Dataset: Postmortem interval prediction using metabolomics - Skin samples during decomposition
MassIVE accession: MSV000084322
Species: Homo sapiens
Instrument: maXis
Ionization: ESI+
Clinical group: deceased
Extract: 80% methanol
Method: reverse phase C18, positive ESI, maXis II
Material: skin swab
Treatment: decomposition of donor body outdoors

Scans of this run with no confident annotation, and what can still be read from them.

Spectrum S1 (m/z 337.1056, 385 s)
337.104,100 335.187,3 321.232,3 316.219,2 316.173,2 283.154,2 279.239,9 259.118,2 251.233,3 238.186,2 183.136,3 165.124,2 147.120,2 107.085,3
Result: Tentative composition C18H18NaO5+. This ion alone may not settle the call.

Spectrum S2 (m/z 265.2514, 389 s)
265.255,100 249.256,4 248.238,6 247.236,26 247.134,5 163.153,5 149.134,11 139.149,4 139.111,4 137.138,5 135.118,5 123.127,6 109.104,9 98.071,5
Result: Composition C18H33O+; not identified further.

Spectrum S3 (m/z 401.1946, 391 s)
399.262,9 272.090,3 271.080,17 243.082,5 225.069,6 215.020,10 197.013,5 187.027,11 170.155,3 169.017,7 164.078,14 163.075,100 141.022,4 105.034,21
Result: Ion C23H29O6+, likely [M+H]+ of C23H28O6; structure open. Confidence 0.81.
Fragment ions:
- 105.034 = C7H5O+
- 163.075 = C10H11O2+
Possible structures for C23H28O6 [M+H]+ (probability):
- 2-[2-(2-benzoyloxypropoxy)propoxy]propyl benzoate, CC(COC(=O)c1ccccc1)OCC(C)OCC(C)OC(=O)c1ccccc1: 0.15
- Ligraminol C, CC=Cc1ccc(OC(C)C(OC(C)=O)c2ccc(OC)c(OC)c2)c(OC)c1: 0.03
- other: 0.82

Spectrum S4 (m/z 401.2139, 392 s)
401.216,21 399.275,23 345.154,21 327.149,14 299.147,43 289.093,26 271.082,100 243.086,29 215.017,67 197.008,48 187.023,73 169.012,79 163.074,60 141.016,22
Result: Tentative composition C20H33O8+. This scan alone may not settle the call. Confidence 0.78.
Fragment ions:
- 163.074 = C10H11O2+
- 169.012 = C7H5O5+
- 187.023 = C7H7O6+
- 197.008 = C8H5O6+
- 215.017 = C8H7O7+ (C12H26O lost)
- 243.086 = C11H15O6+ (C9H18O2 lost)
- 271.082 = C12H15O7+ (C8H18O lost)
- 289.093 = C12H17O8+ (C8H16 lost)
- 299.147 = C15H23O6+ (C5H10O2 lost)
- 345.154 = C16H25O8+ (C4H8 lost)
- 401.216 = C20H33O8+ precursor

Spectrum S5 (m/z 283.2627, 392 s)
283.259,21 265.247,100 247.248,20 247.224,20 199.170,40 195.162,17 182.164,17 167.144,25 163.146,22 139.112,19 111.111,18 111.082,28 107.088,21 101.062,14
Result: Composition C18H35O2+; not identified further. Much of the strong signal is not assigned to this ion.

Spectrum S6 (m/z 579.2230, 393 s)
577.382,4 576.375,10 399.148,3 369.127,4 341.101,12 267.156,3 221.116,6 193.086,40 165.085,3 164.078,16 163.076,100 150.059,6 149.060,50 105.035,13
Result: Ion C32H35O10+, likely [M+H]+ of C32H34O10; structure open. Class: Benzene and substituted derivatives. Confidence 0.73.
Fragment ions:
- 105.035 = C7H5O+
- 149.060 = C9H9O2+
- 163.076 = C10H11O2+
- 193.086 = C11H13O3+
- 221.116 = C13H17O3+
- 341.101 = C19H17O6+

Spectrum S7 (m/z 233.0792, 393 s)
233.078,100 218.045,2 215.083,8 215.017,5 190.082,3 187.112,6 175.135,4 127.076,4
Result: Tentative composition C11H14NaO4+. This ion alone may not settle the call.

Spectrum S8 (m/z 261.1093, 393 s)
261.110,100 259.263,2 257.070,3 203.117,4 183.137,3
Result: Tentative composition C13H18NaO4+. This ion alone may not settle the call.
